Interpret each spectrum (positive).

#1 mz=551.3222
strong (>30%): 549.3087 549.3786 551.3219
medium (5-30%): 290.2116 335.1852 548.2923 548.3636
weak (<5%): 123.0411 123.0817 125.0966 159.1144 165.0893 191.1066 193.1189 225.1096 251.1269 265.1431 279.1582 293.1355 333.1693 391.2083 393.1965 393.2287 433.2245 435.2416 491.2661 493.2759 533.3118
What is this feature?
Tentative composition C28H48NaO9+. Elutes at 5.6 min.

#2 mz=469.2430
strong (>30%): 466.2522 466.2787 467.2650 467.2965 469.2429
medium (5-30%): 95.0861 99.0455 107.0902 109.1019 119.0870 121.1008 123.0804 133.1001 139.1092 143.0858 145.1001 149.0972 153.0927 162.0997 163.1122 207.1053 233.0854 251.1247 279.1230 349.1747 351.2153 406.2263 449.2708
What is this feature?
Ion formula C22H38NaO9+; adduct and structure open. This scan alone may not settle the call. Elutes at 5.7 min.

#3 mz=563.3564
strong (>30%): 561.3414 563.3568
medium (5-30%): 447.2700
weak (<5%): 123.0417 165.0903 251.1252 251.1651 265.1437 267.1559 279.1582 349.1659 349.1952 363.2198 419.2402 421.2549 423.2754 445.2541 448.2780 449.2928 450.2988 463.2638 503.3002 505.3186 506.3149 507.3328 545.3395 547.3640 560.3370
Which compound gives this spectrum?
Tentative composition C30H52NaO8+. This scan alone may not settle the call. Elutes at 5.6 min.

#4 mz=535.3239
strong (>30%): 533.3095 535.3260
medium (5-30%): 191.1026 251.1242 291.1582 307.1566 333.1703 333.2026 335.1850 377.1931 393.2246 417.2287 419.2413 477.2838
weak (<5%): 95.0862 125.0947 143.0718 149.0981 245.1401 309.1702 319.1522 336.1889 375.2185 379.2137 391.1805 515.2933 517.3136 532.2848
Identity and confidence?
Tentative formulas, best first: C28H48NaO8+ 0.44. Elutes at 5.7 min.

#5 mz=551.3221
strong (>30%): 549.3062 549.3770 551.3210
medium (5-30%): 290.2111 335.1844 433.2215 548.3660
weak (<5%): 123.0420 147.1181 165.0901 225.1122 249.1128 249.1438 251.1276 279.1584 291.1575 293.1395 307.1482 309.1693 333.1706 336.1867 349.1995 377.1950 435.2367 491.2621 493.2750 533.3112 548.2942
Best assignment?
Tentative composition C28H48NaO9+. Elutes at 5.6 min.

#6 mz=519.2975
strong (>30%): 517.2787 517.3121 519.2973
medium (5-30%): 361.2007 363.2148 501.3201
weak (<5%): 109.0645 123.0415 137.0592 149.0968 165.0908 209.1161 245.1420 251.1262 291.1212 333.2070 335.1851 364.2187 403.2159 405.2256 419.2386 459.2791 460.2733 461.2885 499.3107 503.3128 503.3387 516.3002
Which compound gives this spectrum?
Tentative composition C27H44NaO8+. This scan alone may not settle the call. Elutes at 5.8 min.

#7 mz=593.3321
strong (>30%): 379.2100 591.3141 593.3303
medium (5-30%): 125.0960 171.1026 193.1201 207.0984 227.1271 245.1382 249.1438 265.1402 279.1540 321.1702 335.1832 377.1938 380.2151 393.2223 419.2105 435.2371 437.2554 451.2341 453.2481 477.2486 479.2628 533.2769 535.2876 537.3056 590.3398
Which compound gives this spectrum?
Tentative composition C30H50NaO10+. This scan alone may not settle the call. Estimated probability 0.72. Elutes at 5.7 min.
Fragment ions: 125.0960 C8H13O+ | 171.1026 C9H15O3+ | 193.1201 C10H18NaO2+ | 207.0984 C10H16NaO3+ | 249.1438 C13H22NaO3+ | 265.1402 C13H22NaO4+ | 279.1540 C14H24NaO4+ | 393.2223 C20H34NaO6+ | 477.2486 C24H38NaO8+ | 533.2769 C27H42NaO9+ (C3H8O lost) | 593.3303 precursor

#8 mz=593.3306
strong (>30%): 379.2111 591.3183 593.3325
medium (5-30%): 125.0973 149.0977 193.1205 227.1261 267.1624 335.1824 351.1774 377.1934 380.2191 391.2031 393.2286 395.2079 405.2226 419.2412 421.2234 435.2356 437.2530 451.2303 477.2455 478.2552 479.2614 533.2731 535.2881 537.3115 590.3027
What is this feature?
C30H50NaO10+; most likely C30H50O10 as [M+Na]+. No structure assigned. Estimated probability 0.71. Elutes at 5.6 min.
Fragment ions: 125.0973 C8H13O+ | 149.0977 C10H13O+ | 267.1624 C15H23O4+ | 405.2226 C21H34NaO6+ | 477.2455 C24H38NaO8+ | 533.2731 C27H42NaO9+ (C3H8O lost) | 537.3115 C29H45O9+ (CH5NaO lost) | 593.3325 precursor

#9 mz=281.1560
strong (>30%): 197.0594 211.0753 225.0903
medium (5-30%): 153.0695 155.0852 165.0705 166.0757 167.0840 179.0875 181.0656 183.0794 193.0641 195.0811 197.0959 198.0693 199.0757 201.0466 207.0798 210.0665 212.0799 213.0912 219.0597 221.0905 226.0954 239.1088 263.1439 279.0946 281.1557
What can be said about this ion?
C19H21O2+; most likely C19H20O2 as [M+H]+. No structure assigned. This scan alone may not settle the call. Estimated probability 0.87. Elutes at 5.7 min.
Candidates, with the chance of each: Oc1ccc2cc1Oc1ccc(cc1)CCCC=CCC2 as [M+H]+, p=0.41 | Acerogenin B, Oc1ccc2cc1Oc1ccc(cc1)CCCCC(O)CC2 as [M+H-H2O]+, p=0.03 | none of these, p=0.56
Fragment ions: 153.0695 C12H9+ | 155.0852 C12H11+ | 165.0705 C13H9+ | 167.0840 C13H11+ | 179.0875 C14H11+ | 181.0656 C13H9O+ | 183.0794 C13H11O+ (C6H10O lost) | 193.0641 C14H9O+ (C5H12O lost) | 195.0811 C14H11O+ (C5H10O lost) | 197.0594 C13H9O2+ (C6H12 lost) | 197.0959 C14H13O+ (C5H8O lost) | 199.0757 C13H11O2+ (C6H10 lost) | 207.0798 C15H11O+ (C4H10O lost) | 211.0753 C14H11O2+ (C5H10 lost) | 213.0912 C14H13O2+ (C5H8 lost) | 225.0903 C15H13O2+ (C4H8 lost) | 239.1088 C16H15O2+ (C3H6 lost) | 263.1439 C19H19O+ (H2O lost) | 281.1557 precursor

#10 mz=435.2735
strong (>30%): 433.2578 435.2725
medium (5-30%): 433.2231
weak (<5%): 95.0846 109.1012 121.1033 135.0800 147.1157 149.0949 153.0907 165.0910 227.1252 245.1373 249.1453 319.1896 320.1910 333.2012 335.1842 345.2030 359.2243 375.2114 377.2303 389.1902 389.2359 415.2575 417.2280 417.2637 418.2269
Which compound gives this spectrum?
Tentative composition C23H40NaO6+. This scan alone may not settle the call. Elutes at 5.7 min.

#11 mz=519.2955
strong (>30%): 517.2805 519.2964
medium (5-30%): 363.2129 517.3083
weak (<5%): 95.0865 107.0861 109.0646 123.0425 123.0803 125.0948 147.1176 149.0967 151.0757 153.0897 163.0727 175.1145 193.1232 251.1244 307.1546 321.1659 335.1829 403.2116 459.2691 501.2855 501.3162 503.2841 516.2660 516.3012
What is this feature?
Tentative composition C27H44NaO8+. This scan alone may not settle the call. Elutes at 5.6 min.

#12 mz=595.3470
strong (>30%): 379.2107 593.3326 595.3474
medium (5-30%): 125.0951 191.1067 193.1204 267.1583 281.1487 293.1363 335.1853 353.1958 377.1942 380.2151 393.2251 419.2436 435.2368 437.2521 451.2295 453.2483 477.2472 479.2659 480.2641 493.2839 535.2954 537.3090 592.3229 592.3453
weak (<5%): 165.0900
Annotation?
Tentative composition C30H52NaO10+. Elutes at 5.6 min.

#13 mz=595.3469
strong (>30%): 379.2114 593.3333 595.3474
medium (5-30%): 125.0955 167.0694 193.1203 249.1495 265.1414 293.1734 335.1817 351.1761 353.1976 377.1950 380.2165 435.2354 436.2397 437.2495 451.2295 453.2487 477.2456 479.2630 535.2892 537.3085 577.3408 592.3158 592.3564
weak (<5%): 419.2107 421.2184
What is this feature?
Tentative composition C30H52NaO10+. Elutes at 5.6 min.

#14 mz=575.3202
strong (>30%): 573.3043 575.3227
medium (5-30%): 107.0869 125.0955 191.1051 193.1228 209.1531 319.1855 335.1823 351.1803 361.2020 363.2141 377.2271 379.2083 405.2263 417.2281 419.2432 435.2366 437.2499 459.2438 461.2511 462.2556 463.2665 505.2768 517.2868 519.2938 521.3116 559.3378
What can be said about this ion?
Tentative composition C30H48NaO9+. This scan alone may not settle the call. Estimated probability 0.76. Elutes at 5.8 min.
Fragment ions: 107.0869 C8H11+ | 193.1228 C12H17O2+ | 319.1855 C17H28NaO4+ | 377.2271 C20H34NaO5+ | 575.3227 precursor

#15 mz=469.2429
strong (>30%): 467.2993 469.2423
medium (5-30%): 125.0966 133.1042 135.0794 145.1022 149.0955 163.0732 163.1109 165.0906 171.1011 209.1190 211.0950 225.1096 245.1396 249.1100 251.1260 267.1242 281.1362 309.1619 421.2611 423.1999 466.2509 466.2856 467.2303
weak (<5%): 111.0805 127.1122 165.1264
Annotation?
Ion formula C22H38NaO9+; adduct and structure open. This scan alone may not settle the call. Some main peaks are unassigned, so the spectrum may be mixed. Elutes at 5.7 min.

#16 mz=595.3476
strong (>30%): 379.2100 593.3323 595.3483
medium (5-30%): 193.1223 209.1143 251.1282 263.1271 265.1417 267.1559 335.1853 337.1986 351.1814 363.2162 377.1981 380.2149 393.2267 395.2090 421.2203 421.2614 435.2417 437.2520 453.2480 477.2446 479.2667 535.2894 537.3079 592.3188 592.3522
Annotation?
Tentative composition C30H52NaO10+. Elutes at 5.6 min.

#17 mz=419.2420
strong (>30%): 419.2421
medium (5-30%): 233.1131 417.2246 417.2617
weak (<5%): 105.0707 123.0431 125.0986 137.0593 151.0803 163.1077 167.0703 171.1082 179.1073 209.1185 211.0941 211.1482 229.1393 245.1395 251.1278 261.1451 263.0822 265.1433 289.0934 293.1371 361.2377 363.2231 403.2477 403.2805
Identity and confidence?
Tentative composition C24H35O6+. This scan alone may not settle the call. Elutes at 5.7 min.

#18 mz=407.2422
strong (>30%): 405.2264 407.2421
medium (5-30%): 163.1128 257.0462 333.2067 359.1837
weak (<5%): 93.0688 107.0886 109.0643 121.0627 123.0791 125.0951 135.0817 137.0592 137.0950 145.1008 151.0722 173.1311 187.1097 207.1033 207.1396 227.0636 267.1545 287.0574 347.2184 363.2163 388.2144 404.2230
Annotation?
Tentative composition C21H36NaO6+. This scan alone may not settle the call. Elutes at 5.7 min.

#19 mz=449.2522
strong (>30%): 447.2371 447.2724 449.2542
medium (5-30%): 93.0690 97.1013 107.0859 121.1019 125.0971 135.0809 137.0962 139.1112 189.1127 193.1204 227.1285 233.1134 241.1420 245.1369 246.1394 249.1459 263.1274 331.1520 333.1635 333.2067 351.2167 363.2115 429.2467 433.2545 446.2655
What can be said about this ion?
Precursor loses HF to 429.2467. Low-mass fragments fit 121.1019 C9H13+, 97.1013 C7H13+. Elutes at 5.7 min.

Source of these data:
Organism: Homo sapiens
Instrument: maXis
Preparation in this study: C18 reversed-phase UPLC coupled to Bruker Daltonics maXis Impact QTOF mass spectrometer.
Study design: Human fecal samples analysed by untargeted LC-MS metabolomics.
Material: feces
Method: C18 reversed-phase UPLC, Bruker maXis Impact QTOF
Dataset: ONR - Human- QTOF
